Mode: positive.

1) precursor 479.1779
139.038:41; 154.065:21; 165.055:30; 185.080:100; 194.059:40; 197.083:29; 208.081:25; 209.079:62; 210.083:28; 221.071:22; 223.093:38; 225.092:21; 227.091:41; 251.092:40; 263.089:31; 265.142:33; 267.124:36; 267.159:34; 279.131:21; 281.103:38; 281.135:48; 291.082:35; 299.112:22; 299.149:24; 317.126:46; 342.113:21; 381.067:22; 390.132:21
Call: Tentatively Kelampayoside A, COc1cc(OC2OC(COC3OCC(O)(CO)C3O)C(O)C(O)C2O)cc(OC)c1OC or a related isomer (C20H30O13, [M+H]+). RT 131 s.

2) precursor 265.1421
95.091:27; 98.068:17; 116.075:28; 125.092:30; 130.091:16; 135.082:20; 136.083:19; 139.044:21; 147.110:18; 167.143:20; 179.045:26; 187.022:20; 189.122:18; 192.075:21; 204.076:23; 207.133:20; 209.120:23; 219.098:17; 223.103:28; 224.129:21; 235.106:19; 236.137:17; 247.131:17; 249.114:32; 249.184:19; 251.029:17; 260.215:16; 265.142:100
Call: Best ion formula, uncertain: C15H21O4+. A better scan would help confirm this. Some main peaks are unassigned, so the spectrum may be mixed. RT 127 s.

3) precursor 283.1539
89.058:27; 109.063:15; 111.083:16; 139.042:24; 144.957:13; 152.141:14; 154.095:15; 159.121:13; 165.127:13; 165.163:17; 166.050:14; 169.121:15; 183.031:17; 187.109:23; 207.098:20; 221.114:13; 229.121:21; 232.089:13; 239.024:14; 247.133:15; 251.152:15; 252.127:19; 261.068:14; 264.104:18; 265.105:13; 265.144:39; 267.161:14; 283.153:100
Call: C15H23O5+; most likely C15H22O5 as [M+H]+. No structure assigned. Some main peaks are unassigned, so the spectrum may be mixed. RT 134 s.

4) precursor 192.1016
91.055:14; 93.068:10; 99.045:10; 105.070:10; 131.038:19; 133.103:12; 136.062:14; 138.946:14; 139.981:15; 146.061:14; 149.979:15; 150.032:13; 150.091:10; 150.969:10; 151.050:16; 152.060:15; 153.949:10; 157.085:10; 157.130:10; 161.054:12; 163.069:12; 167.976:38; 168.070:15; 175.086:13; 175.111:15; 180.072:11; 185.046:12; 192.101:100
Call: Best ion formula, uncertain: C11H14NO2+. Some main peaks are unassigned, so the spectrum may be mixed. RT 133 s.

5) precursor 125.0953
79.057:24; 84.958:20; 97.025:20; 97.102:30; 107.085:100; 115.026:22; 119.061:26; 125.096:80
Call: Best ion formula, uncertain: C8H13O+. A better scan would help confirm this. RT 127 s.
Fragment ions: 125.096 = precursor; 107.085 = C8H11+ (H2O lost); 97.102 = C7H13+ (CO lost)

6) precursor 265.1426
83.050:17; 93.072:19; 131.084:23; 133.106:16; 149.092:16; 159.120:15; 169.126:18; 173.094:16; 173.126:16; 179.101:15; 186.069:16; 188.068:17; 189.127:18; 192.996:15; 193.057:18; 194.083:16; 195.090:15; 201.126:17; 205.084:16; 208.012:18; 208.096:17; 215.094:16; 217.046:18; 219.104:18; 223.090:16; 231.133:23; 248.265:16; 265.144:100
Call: Best ion formula, uncertain: C15H21O4+. A better scan would help confirm this. Some main peaks are unassigned, so the spectrum may be mixed. RT 130 s.

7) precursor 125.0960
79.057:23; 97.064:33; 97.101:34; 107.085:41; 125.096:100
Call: C8H13O+; most likely C8H12O as [M+H]+. No structure assigned. RT 134 s.
Fragment ions: 125.096 = precursor; 107.085 = C8H11+ (H2O lost); 97.101 = C7H13+ (CO lost); 97.064 = C6H9O+ (C2H4 lost)
Structure candidates for C8H12O [M+H]+, most likely first: 2-ethyl-3-methylcyclopent-2-en-1-one, CCC1=C(C)CCC1=O (0.15); 6-methylcyclohexene-1-carbaldehyde, CC1CCCC=C1C=O (0.07); 2,4-Dimethyl-2E,4E-hexadienal, CC=C(C)C=C(C)C=O (0.05); other (0.73)

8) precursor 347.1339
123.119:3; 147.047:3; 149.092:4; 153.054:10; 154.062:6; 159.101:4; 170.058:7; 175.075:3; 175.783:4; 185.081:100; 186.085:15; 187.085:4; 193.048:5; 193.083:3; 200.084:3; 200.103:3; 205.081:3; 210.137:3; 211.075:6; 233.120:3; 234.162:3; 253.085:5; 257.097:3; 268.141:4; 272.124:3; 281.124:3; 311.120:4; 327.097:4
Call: C15H23O9+; most likely C15H22O9 as [M+H]+. No structure assigned. RT 127 s.
Fragment ions: 211.075 = C14H11O2+ (CH12O7 lost); 185.081 = C9H13O4+ (C6H10O5 lost); 153.054 = C8H9O3+ (C7H14O6 lost)

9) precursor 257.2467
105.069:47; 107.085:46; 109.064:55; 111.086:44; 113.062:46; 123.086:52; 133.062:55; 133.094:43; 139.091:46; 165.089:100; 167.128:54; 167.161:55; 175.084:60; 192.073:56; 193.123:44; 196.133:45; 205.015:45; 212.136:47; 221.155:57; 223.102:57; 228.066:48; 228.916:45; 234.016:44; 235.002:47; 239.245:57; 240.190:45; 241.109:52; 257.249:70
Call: Best ion formula, uncertain: C16H33O2+. A better scan would help confirm this. Some main peaks are unassigned, so the spectrum may be mixed. RT 126 s.

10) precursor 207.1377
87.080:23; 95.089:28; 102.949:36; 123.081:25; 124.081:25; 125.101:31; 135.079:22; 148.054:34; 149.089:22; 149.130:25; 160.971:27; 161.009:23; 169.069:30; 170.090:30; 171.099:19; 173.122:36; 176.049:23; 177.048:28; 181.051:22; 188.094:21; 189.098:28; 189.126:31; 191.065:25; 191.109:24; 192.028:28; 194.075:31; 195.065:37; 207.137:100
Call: Best ion formula, uncertain: C13H19O2+. Some main peaks are unassigned, so the spectrum may be mixed. RT 129 s.

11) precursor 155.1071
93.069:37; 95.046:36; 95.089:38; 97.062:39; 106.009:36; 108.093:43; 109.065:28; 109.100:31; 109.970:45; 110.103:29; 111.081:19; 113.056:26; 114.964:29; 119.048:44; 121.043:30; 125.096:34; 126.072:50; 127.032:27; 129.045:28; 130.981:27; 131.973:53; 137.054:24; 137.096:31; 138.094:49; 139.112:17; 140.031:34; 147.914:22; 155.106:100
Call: The ion is C9H15O2+. Some main peaks are unassigned, so the spectrum may be mixed. RT 127 s.

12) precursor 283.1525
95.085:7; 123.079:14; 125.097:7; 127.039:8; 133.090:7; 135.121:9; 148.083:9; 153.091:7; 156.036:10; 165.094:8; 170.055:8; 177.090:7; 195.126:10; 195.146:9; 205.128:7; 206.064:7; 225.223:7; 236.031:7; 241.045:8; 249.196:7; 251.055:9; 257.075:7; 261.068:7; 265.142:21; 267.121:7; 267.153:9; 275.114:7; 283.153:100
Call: Best ion formula, uncertain: C15H23O5+. A better scan would help confirm this. RT 129 s.

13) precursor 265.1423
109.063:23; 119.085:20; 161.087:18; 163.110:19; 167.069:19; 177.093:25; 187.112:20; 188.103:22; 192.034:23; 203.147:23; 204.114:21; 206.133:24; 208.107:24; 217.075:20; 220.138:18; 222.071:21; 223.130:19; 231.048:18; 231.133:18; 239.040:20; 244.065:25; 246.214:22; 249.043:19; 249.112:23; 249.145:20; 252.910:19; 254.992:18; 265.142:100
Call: Best ion formula, uncertain: C15H21O4+. A better scan would help confirm this. Some main peaks are unassigned, so the spectrum may be mixed. RT 134 s.

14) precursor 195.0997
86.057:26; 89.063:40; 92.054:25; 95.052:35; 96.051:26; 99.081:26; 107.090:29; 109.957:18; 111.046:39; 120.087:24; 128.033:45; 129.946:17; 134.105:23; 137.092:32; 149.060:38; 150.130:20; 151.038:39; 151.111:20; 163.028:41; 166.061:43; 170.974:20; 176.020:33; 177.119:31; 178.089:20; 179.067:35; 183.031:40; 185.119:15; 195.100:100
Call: Best ion formula, uncertain: C9H16NaO3+. A better scan would help confirm this. Some main peaks are unassigned, so the spectrum may be mixed. RT 130 s.

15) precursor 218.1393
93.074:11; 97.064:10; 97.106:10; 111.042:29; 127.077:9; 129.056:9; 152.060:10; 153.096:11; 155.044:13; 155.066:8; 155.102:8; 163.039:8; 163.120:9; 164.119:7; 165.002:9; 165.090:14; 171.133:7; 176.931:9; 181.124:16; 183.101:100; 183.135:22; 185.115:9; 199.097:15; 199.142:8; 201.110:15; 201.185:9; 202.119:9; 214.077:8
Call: The ion is C10H20NO4+. RT 128 s.

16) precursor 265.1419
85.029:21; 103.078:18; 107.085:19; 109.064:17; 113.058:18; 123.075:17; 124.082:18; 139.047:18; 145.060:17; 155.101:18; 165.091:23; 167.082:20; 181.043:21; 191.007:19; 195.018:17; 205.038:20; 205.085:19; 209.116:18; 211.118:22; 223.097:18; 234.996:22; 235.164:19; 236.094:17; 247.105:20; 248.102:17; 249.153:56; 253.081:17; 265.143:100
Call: Best ion formula, uncertain: C15H21O4+. A better scan would help confirm this. Some main peaks are unassigned, so the spectrum may be mixed. RT 132 s.

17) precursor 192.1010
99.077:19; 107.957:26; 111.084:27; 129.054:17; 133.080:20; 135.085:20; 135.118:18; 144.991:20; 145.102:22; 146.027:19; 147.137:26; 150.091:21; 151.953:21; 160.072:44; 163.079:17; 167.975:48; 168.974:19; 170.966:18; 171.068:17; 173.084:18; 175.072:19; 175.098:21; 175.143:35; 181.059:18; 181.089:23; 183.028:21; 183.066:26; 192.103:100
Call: Best ion formula, uncertain: C11H14NO2+. A better scan would help confirm this. Some main peaks are unassigned, so the spectrum may be mixed. RT 129 s.

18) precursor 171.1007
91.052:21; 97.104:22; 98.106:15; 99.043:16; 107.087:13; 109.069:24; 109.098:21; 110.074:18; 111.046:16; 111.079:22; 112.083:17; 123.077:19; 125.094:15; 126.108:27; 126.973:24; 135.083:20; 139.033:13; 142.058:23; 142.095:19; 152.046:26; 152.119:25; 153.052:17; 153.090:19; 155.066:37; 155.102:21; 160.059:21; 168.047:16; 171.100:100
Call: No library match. No confident formula. Precursor loses H2O to 153.090, CH2O2 to 125.094, C2H4O2 to 111.079. RT 127 s.

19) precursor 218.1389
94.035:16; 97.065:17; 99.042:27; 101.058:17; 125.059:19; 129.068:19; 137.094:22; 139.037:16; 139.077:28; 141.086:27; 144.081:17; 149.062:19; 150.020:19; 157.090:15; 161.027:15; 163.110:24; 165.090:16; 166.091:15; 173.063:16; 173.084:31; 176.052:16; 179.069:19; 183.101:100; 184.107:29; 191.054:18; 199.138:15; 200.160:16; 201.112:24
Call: The ion is C10H20NO4+. Some main peaks are unassigned, so the spectrum may be mixed. RT 126 s.

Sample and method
Listed for the study as a whole: Homo sapiens, environmental samples
MS platform: maXis
Preparation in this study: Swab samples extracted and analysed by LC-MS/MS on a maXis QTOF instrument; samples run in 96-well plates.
This injection: material: house wall surface
Data set: Amazon skin and environmental samples
